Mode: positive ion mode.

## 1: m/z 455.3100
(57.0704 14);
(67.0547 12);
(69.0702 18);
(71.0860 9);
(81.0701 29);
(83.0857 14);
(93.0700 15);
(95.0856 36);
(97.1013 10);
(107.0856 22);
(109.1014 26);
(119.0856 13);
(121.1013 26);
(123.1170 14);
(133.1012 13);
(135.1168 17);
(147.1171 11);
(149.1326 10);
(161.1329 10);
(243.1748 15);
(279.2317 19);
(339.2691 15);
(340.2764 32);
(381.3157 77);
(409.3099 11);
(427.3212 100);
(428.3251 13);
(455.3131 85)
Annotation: Fragments with one fitting formula: 161.1329 C12H17+, 149.1326 C11H17+, 147.1171 C11H15+, 135.1168 C10H15+, 123.1170 C9H15+, 119.0856 C9H11+, 109.1014 C8H13+, 107.0856 C8H11+, 97.1013 C7H13+, 95.0856 C7H11+, 93.0700 C7H9+, 83.0857 C6H11+, 81.0701 C6H9+, 71.0860 C5H11+, 69.0702 C5H9+, 67.0547 C5H7+, 57.0704 C4H9+. Retention time: 325 s.

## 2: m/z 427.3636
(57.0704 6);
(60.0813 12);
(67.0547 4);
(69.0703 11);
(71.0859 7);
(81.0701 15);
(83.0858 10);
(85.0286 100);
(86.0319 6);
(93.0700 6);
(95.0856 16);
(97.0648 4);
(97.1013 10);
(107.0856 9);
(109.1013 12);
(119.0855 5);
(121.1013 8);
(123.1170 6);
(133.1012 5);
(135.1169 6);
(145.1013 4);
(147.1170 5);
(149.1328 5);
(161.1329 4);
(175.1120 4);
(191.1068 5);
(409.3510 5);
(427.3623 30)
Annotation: Formula candidates: C23H47N4O3+ 0.86. The first would be C23H46N4O3 as [M+H]+. If C23H47N4O3+: fragment formulas: 191.1068 C12H15O2+, 161.1329 C12H17+, 149.1328 C11H17+, 147.1170 C11H15+, 135.1169 C10H15+, 123.1170 C9H15+, 119.0855 C9H11+, 109.1013 C8H13+, 107.0856 C8H11+, 97.1013 C7H13+, 97.0648 C6H9O+, 95.0856 C7H11+, 93.0700 C7H9+, 85.0286 C4H5O2+, 83.0858 C6H11+, 81.0701 C6H9+, 71.0859 C5H11+, 69.0703 C5H9+, 67.0547 C5H7+, 60.0813 C3H10N+, 57.0704 C4H9+. Retention time: 327 s.

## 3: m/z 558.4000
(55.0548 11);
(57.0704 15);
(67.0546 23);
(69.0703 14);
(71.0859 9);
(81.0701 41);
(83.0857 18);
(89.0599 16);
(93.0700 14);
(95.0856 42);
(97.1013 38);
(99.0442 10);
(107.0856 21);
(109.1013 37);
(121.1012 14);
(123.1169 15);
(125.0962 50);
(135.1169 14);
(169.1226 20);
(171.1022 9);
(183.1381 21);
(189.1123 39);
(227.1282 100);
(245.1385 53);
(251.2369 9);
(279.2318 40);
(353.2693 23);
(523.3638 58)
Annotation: Ion formula probably C30H56NO8+. Retention time: 326 s.
Peaks:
55.0548 = C4H7+
57.0704 = C4H9+
67.0546 = C5H7+
69.0703 = C5H9+
71.0859 = C5H11+
81.0701 = C6H9+
83.0857 = C6H11+
93.0700 = C7H9+
95.0856 = C7H11+
97.1013 = C7H13+
99.0442 = C5H7O2+
107.0856 = C8H11+
109.1013 = C8H13+
123.1169 = C9H15+
135.1169 = C10H15+
169.1226 = C10H17O2+
171.1022 = C9H15O3+
183.1381 = C11H19O2+
189.1123 = C9H17O4+
227.1282 = C12H19O4+
245.1385 = C12H21O5+
251.2369 = C17H31O+
279.2318 = C18H31O2+
353.2693 = C21H37O4+
523.3638 = C30H51O7+ (loss of H2O + NH3)

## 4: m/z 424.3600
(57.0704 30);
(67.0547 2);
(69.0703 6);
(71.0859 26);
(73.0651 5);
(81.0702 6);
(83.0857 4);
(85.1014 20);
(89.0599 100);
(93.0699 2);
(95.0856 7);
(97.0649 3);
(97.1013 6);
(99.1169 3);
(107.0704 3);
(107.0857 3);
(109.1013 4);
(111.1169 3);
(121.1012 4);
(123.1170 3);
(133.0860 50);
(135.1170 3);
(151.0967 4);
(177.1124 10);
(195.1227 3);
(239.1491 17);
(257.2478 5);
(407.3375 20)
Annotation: Tentatively Laureth-5, CCCCCCCCCCCCOCCOCCOCCOCCOCCO or a related isomer (C22H46O6, [M+NH4]+). Class: Organooxygen compounds. Confidence 0.68. Retention time: 330 s.
Peaks:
57.0704 = C4H9+
69.0703 = C5H9+
71.0859 = C5H11+
73.0651 = C4H9O+
81.0702 = C6H9+
83.0857 = C6H11+
85.1014 = C6H13+
95.0856 = C7H11+
97.1013 = C7H13+
109.1013 = C8H13+
239.1491 = C10H23O6+
407.3375 = C22H47O6+ (loss of NH3)
Possible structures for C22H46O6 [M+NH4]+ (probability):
Laureth-5, CCCCCCCCCCCCOCCOCCOCCOCCOCCO 0.68
CCCCCC(C)CCCCCOCCOCCOCCOCCOCCO 0.07
CCCCCCCCC(C)CCOCCOCCOCCOCCOCCO 0.06
CCCCCCC(C)CCCCOCCOCCOCCOCCOCCO 0.03
something else 0.16

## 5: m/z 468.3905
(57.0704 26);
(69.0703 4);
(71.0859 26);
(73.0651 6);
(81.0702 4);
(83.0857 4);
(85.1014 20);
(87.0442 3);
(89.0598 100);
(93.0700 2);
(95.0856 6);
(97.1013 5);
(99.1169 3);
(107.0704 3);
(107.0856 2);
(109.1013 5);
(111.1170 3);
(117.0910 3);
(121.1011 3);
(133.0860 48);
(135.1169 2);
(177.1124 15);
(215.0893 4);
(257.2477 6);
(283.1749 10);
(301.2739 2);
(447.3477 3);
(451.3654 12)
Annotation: Tentatively Hexaethylene glycol monododecyl ether, CCCCCCCCCCCCOCCOCCOCCOCCOCCOCCO or a related isomer (C24H50O7, [M+NH4]+). Class: Organooxygen compounds. Confidence 0.56. Retention time: 329 s.
Peaks:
57.0704 = C4H9+
69.0703 = C5H9+
71.0859 = C5H11+
73.0651 = C4H9O+
85.1014 = C6H13+
95.0856 = C7H11+
97.1013 = C7H13+
109.1013 = C8H13+
257.2477 = C16H33O2+
283.1749 = C12H27O7+
451.3654 = C24H51O7+ (loss of NH3)
Possible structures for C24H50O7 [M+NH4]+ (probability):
Hexaethylene glycol monododecyl ether, CCCCCCCCCCCCOCCOCCOCCOCCOCCOCCO 0.56
something else 0.44

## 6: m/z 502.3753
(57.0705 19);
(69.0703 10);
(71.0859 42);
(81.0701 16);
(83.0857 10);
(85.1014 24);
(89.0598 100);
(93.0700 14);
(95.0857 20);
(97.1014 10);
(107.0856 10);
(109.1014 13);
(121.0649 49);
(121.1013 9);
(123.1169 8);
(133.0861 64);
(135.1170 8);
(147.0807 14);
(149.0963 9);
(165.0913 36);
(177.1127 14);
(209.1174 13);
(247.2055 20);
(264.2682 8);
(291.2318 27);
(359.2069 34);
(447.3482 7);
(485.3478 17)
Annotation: Tentatively CCCCCCCCCc1ccc(OCCOCCOCCOCCOCCOCCO)cc1 or a related isomer (C27H48O7, [M+NH4]+). Confidence 0.52. Retention time: 325 s.
Peaks:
57.0705 = C4H9+
69.0703 = C5H9+
71.0859 = C5H11+
81.0701 = C6H9+
83.0857 = C6H11+
85.1014 = C6H13+
93.0700 = C7H9+
95.0857 = C7H11+
97.1014 = C7H13+
107.0856 = C8H11+
109.1014 = C8H13+
121.0649 = C8H9O+
123.1169 = C9H15+
135.1170 = C10H15+
147.0807 = C10H11O+
149.0963 = C10H13O+
165.0913 = C10H13O2+
209.1174 = C12H17O3+
247.2055 = C17H27O+
264.2682 = C18H34N+
359.2069 = C18H31O7+
485.3478 = C27H49O7+ (loss of NH3)
Possible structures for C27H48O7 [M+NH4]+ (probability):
CCCCCCCCCc1ccc(OCCOCCOCCOCCOCCOCCO)cc1 0.19
CCCCCCC(C)(C)c1ccc(OCCOCCOCCOCCOCCOCCO)cc1 0.06
CCCCCCCCCc1ccccc1OCCOCCOCCOCCOCCOCCO 0.03
something else 0.72

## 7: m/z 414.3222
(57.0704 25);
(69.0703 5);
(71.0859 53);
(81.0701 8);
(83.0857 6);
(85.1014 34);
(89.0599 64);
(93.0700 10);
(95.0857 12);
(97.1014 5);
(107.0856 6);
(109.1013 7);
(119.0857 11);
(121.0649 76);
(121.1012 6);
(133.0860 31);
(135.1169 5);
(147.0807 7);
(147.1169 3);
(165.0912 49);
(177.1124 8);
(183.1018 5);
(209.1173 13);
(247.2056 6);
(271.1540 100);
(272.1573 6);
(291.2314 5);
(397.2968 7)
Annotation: Tentatively nonoxynol 4, CCCCCCCCCc1ccc(OCCOCCOCCOCCO)cc1 or a related isomer (C23H40O5, [M+NH4]+). Confidence 0.51. Retention time: 325 s.
Peaks:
57.0704 = C4H9+
69.0703 = C5H9+
71.0859 = C5H11+
81.0701 = C6H9+
83.0857 = C6H11+
85.1014 = C6H13+
93.0700 = C7H9+
95.0857 = C7H11+
97.1014 = C7H13+
107.0856 = C8H11+
109.1013 = C8H13+
119.0857 = C9H11+
121.0649 = C8H9O+
135.1169 = C10H15+
147.0807 = C10H11O+
165.0912 = C10H13O2+
183.1018 = C10H15O3+
209.1173 = C12H17O3+
271.1540 = C14H23O5+
397.2968 = C23H41O5+ (loss of NH3)
Possible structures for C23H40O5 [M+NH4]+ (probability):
CCCCCCC(C)(C)c1ccc(OCCOCCOCCOCCO)cc1 0.30
nonoxynol 4, CCCCCCCCCc1ccc(OCCOCCOCCOCCO)cc1 0.19
something else 0.51

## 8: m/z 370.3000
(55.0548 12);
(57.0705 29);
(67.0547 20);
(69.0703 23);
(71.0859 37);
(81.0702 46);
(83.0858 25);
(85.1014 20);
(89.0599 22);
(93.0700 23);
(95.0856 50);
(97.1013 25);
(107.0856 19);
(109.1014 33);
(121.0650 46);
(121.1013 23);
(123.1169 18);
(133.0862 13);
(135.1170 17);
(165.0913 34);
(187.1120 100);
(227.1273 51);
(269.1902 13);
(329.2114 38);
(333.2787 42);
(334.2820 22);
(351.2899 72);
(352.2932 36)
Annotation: Fragments with one fitting formula: 135.1170 C10H15+, 123.1169 C9H15+, 109.1014 C8H13+, 107.0856 C8H11+, 97.1013 C7H13+, 95.0856 C7H11+, 93.0700 C7H9+, 89.0599 C4H9O2+, 85.1014 C6H13+, 83.0858 C6H11+, 81.0702 C6H9+, 71.0859 C5H11+, 69.0703 C5H9+, 67.0547 C5H7+, 57.0705 C4H9+, 55.0548 C4H7+. Often a marker: 89.0599 (polyethylene glycol unit); isomers are possible. Retention time: 327 s.

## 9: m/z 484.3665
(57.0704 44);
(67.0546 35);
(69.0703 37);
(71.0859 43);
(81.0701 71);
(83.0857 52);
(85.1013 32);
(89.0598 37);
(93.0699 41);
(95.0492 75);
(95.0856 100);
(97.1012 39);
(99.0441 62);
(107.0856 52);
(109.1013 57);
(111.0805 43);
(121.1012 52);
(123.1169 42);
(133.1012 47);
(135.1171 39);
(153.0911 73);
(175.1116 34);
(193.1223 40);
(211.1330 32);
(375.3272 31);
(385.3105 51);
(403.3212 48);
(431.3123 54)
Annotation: Fragments with one fitting formula: 135.1171 C10H15+, 123.1169 C9H15+, 109.1013 C8H13+, 107.0856 C8H11+, 97.1012 C7H13+, 95.0856 C7H11+, 93.0699 C7H9+, 89.0598 C4H9O2+, 85.1013 C6H13+, 83.0857 C6H11+, 81.0701 C6H9+, 71.0859 C5H11+, 69.0703 C5H9+, 67.0546 C5H7+, 57.0704 C4H9+. Often a marker: 89.0598 (polyethylene glycol unit); isomers are possible. Retention time: 329 s.

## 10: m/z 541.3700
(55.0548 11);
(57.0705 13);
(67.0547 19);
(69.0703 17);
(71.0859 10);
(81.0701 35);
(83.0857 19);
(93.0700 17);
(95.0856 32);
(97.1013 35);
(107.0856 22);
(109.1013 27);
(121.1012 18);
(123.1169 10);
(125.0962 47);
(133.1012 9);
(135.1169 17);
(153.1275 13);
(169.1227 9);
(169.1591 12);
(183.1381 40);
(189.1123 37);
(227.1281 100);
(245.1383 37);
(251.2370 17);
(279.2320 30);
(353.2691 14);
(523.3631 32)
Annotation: Ion formula probably C30H53O8+. Confidence 0.56. Retention time: 328 s.
Peaks:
55.0548 = C4H7+
57.0705 = C4H9+
67.0547 = C5H7+
69.0703 = C5H9+
71.0859 = C5H11+
81.0701 = C6H9+
83.0857 = C6H11+
93.0700 = C7H9+
95.0856 = C7H11+
97.1013 = C7H13+
107.0856 = C8H11+
109.1013 = C8H13+
123.1169 = C9H15+
135.1169 = C10H15+
153.1275 = C10H17O+
169.1227 = C10H17O2+
169.1591 = C11H21O+
183.1381 = C11H19O2+
189.1123 = C9H17O4+
227.1281 = C12H19O4+
245.1383 = C12H21O5+
251.2370 = C17H31O+
279.2320 = C18H31O2+
353.2691 = C21H37O4+
523.3631 = C30H51O7+ (loss of H2O)

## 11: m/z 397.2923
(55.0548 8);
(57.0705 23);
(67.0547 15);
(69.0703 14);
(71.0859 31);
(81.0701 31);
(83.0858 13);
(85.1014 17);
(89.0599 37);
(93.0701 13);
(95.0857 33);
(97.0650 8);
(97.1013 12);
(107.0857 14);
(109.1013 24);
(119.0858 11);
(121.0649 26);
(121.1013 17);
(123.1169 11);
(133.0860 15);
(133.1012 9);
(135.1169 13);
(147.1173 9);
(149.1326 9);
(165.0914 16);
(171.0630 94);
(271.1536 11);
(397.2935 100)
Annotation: C23H41O5+; most likely C23H40O5 as [M+H]+. No structure assigned. A better scan would help confirm this. Confidence 0.85. Retention time: 326 s.
Peaks:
55.0548 = C4H7+
57.0705 = C4H9+
67.0547 = C5H7+
69.0703 = C5H9+
71.0859 = C5H11+
81.0701 = C6H9+
83.0858 = C6H11+
85.1014 = C6H13+
93.0701 = C7H9+
95.0857 = C7H11+
97.0650 = C6H9O+
97.1013 = C7H13+
107.0857 = C8H11+
109.1013 = C8H13+
119.0858 = C9H11+
121.0649 = C8H9O+
123.1169 = C9H15+
135.1169 = C10H15+
147.1173 = C11H15+
149.1326 = C11H17+
165.0914 = C10H13O2+
271.1536 = C14H23O5+
397.2935 = C23H41O5+ precursor
Possible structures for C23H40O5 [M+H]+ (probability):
CCCCCCC(C)(C)c1ccc(OCCOCCOCCOCCO)cc1 0.14
nonoxynol 4, CCCCCCCCCc1ccc(OCCOCCOCCOCCO)cc1 0.12
something else 0.74

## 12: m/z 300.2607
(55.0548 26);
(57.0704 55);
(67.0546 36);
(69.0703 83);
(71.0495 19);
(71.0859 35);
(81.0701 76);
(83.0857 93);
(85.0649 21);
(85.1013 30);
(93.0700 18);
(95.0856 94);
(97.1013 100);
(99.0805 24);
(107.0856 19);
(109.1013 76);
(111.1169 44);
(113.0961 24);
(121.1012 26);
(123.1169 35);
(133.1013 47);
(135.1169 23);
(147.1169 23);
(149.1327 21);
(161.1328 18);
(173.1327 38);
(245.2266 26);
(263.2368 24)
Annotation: Ion formula probably C18H35O3+. What was isolated is the M+1 isotope of that ion. Confidence 0.68. Retention time: 326 s.

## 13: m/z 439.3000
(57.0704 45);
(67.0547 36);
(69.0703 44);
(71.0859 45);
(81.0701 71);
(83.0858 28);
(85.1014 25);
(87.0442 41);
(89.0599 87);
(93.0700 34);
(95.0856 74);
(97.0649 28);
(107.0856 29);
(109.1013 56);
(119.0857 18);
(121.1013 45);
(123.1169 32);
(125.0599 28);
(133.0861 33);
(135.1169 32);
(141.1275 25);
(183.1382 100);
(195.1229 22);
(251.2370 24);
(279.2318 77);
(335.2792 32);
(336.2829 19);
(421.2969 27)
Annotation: Fragments with one fitting formula: 135.1169 C10H15+, 123.1169 C9H15+, 119.0857 C9H11+, 109.1013 C8H13+, 107.0856 C8H11+, 95.0856 C7H11+, 93.0700 C7H9+, 89.0599 C4H9O2+, 87.0442 C4H7O2+, 85.1014 C6H13+, 83.0858 C6H11+, 81.0701 C6H9+, 71.0859 C5H11+, 69.0703 C5H9+, 67.0547 C5H7+, 57.0704 C4H9+. Often a marker: 89.0599 (polyethylene glycol unit); isomers are possible. Formula candidates: C20H43N2O8+ 0.10. Retention time: 326 s.

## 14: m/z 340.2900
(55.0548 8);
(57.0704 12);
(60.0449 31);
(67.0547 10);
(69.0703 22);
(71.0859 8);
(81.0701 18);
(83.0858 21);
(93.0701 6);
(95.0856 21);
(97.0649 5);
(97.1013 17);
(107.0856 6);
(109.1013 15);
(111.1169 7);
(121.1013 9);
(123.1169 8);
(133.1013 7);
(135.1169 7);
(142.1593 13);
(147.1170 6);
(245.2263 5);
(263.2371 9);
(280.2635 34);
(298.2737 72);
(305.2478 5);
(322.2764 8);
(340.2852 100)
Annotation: Fragments with one fitting formula: 135.1169 C10H15+, 123.1169 C9H15+, 111.1169 C8H15+, 109.1013 C8H13+, 107.0856 C8H11+, 97.1013 C7H13+, 95.0856 C7H11+, 93.0701 C7H9+, 83.0858 C6H11+, 81.0701 C6H9+, 71.0859 C5H11+, 69.0703 C5H9+, 67.0547 C5H7+, 60.0449 C2H6NO+, 57.0704 C4H9+, 55.0548 C4H7+. Retention time: 330 s.

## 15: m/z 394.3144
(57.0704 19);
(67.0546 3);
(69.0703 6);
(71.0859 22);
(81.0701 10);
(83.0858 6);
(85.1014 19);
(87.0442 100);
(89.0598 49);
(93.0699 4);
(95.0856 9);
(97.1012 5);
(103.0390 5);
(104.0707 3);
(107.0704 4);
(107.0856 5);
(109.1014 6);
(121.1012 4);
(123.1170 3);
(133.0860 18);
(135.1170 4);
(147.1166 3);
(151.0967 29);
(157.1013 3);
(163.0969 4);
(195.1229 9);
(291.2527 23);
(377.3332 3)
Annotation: Ion formula probably C20H44NO6+. Confidence 0.52. Retention time: 328 s.
Peaks:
57.0704 = C4H9+
69.0703 = C5H9+
71.0859 = C5H11+
81.0701 = C6H9+
83.0858 = C6H11+
85.1014 = C6H13+
87.0442 = C4H7O2+
89.0598 = C4H9O2+
95.0856 = C7H11+
97.1012 = C7H13+
103.0390 = C4H7O3+
107.0856 = C8H11+
109.1014 = C8H13+
151.0967 = C6H15O4+
163.0969 = C7H15O4+
195.1229 = C8H19O5+
291.2527 = C16H35O4+
Possible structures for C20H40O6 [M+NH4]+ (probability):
methyl 3-[2-[2-(2-decoxyethoxy)ethoxy]ethoxy]propanoate, CCCCCCCCCCOCCOCCOCCOCCC(=O)OC 0.27
4-[2-[2-(2-decoxyethoxy)ethoxy]ethoxy]butanoic acid, CCCCCCCCCCOCCOCCOCCOCCCC(=O)O 0.03
something else 0.70

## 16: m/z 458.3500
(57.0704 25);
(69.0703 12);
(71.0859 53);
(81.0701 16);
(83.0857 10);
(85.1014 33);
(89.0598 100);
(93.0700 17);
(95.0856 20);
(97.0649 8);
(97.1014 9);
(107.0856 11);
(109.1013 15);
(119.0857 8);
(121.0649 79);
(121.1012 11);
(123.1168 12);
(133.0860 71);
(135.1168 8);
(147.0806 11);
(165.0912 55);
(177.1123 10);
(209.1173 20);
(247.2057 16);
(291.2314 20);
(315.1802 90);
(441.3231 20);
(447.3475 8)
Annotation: Tentatively CCCCCCCCCc1ccc(OCCOCCOCCOCCOCCO)cc1 or a related isomer (C25H44O6, [M+NH4]+). Class: Benzene and substituted derivatives. Confidence 0.51. Retention time: 324 s.
Peaks:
57.0704 = C4H9+
69.0703 = C5H9+
71.0859 = C5H11+
81.0701 = C6H9+
83.0857 = C6H11+
85.1014 = C6H13+
93.0700 = C7H9+
95.0856 = C7H11+
97.0649 = C6H9O+
97.1014 = C7H13+
107.0856 = C8H11+
109.1013 = C8H13+
119.0857 = C9H11+
121.0649 = C8H9O+
123.1168 = C9H15+
135.1168 = C10H15+
147.0806 = C10H11O+
165.0912 = C10H13O2+
209.1173 = C12H17O3+
247.2057 = C17H27O+
315.1802 = C16H27O6+
441.3231 = C25H45O6+ (loss of NH3)
Possible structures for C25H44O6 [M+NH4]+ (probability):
CCCCCCC(C)(C)c1ccc(OCCOCCOCCOCCOCCO)cc1 0.28
CCCCCCCCCc1ccc(OCCOCCOCCOCCOCCO)cc1 0.14
something else 0.58

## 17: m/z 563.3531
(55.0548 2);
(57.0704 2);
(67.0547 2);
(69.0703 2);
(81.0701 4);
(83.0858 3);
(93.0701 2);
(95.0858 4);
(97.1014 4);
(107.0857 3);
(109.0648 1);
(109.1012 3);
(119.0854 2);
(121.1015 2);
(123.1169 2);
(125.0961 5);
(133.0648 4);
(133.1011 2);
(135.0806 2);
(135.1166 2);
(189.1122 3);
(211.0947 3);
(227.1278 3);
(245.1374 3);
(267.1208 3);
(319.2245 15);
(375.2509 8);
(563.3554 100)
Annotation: Ion formula probably C30H52NaO8+. Retention time: 327 s.
Peaks:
55.0548 = C4H7+
57.0704 = C4H9+
67.0547 = C5H7+
69.0703 = C5H9+
81.0701 = C6H9+
83.0858 = C6H11+
93.0701 = C7H9+
95.0858 = C7H11+
97.1014 = C7H13+
107.0857 = C8H11+
109.0648 = C7H9O+
109.1012 = C8H13+
119.0854 = C9H11+
123.1169 = C9H15+
133.0648 = C9H9O+
135.0806 = C9H11O+
135.1166 = C10H15+
189.1122 = C9H17O4+
211.0947 = C9H16NaO4+
227.1278 = C12H19O4+
267.1208 = C12H20NaO5+
319.2245 = C18H32NaO3+
375.2509 = C21H36NaO4+
563.3554 = C30H52NaO8+ precursor

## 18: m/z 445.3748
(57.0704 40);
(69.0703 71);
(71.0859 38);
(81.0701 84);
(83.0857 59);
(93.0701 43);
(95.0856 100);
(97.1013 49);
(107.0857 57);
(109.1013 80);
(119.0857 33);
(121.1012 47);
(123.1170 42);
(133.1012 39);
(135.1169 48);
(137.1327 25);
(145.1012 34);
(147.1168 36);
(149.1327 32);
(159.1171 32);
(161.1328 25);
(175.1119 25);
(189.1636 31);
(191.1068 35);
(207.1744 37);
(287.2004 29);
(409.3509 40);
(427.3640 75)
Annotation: Precursor loses H2O to 427.3640. Fragments with one fitting formula: 161.1328 C12H17+, 159.1171 C12H15+, 149.1327 C11H17+, 147.1168 C11H15+, 145.1012 C11H13+, 137.1327 C10H17+, 135.1169 C10H15+, 123.1170 C9H15+, 119.0857 C9H11+, 109.1013 C8H13+, 107.0857 C8H11+, 97.1013 C7H13+, 95.0856 C7H11+, 93.0701 C7H9+, 83.0857 C6H11+, 81.0701 C6H9+, 71.0859 C5H11+, 69.0703 C5H9+, 57.0704 C4H9+. Formula candidates: C23H49N4O4+ 0.48. Retention time: 328 s.

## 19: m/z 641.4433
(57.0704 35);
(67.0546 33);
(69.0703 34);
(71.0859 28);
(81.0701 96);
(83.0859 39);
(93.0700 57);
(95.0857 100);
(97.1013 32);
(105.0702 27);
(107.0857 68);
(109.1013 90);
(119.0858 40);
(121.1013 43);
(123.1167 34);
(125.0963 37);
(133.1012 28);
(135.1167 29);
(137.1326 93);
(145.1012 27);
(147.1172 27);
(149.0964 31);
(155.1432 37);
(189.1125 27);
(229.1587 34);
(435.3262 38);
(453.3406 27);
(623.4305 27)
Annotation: Ion formula probably C39H61O7+. Another ion of the same compound would help confirm this. Confidence 0.84. Retention time: 330 s.
Peaks:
57.0704 = C4H9+
67.0546 = C5H7+
69.0703 = C5H9+
71.0859 = C5H11+
81.0701 = C6H9+
83.0859 = C6H11+
93.0700 = C7H9+
95.0857 = C7H11+
97.1013 = C7H13+
105.0702 = C8H9+
107.0857 = C8H11+
109.1013 = C8H13+
119.0858 = C9H11+
123.1167 = C9H15+
135.1167 = C10H15+
137.1326 = C10H17+
145.1012 = C11H13+
147.1172 = C11H15+
149.0964 = C10H13O+
155.1432 = C10H19O+
189.1125 = C9H17O4+
229.1587 = C16H21O+
435.3262 = C30H43O2+
623.4305 = C39H59O6+ (loss of H2O)

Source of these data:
Organism or sample type: Homo sapiens
Instrument: Q Exactive
Extract: ethanol-water (9:1)
Method: C18 positive ESI, Q Exactive
Material: vagina
Clinical group: healthy
Dataset: Amerindians UrbanizationGradient
